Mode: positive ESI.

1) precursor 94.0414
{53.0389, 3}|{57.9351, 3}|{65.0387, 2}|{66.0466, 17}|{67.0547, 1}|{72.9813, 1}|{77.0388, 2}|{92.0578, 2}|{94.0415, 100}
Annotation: Mass differences fit CO to 66.0466. Low-mass fragments fit 77.0388 C6H5+, 65.0387 C5H5+, 53.0389 C4H5+. RT = 7.8 min

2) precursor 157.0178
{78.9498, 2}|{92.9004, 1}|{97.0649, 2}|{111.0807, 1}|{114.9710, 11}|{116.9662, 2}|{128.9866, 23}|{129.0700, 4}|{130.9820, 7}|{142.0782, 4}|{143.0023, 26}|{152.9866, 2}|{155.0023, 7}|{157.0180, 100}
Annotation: Mass differences fit C2H4 to 128.9866, C3H6 to 114.9710. RT = 7.9 min

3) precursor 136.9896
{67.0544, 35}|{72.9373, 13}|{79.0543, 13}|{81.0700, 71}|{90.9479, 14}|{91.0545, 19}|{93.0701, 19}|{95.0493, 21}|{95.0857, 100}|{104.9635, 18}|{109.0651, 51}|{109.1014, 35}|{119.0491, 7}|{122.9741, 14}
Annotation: Mass differences fit CH4O to 104.9635, C2H6O to 90.9479. RT = 7.9 min

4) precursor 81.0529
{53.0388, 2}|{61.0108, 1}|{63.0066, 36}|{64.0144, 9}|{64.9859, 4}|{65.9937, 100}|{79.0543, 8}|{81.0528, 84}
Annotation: Ion formula probably C5H6N+. What was isolated is the M+1 isotope of that ion. RT = 7.9 min

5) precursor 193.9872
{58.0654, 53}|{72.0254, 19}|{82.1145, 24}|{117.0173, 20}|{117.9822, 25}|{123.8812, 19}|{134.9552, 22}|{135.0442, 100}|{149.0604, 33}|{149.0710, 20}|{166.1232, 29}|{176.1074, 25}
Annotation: No confident match or formula. RT = 7.9 min

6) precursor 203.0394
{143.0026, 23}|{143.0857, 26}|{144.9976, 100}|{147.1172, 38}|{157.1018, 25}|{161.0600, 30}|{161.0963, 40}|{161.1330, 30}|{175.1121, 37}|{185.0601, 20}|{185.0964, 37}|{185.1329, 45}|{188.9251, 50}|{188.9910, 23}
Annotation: Not annotated. RT = 7.9 min

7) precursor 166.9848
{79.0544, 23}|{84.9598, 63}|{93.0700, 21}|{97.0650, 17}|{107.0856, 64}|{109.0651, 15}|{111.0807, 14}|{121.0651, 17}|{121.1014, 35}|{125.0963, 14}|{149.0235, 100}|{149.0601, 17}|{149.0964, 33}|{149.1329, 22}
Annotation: No annotation. RT = 7.9 min

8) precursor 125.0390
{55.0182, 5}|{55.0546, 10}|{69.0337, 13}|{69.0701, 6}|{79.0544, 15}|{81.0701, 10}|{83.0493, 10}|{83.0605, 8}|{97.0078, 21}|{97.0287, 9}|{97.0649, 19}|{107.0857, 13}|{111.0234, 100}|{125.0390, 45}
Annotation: Mass differences fit C2H4 to 97.0078. RT = 7.9 min

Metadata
Mass spectrometer: Q Exactive HF
Method: LC-HRMS Q Exactive HF, positive mode
Material: river surface water
Extract: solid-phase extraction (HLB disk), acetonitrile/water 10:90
Setting: river, Luxembourg monitoring
Study: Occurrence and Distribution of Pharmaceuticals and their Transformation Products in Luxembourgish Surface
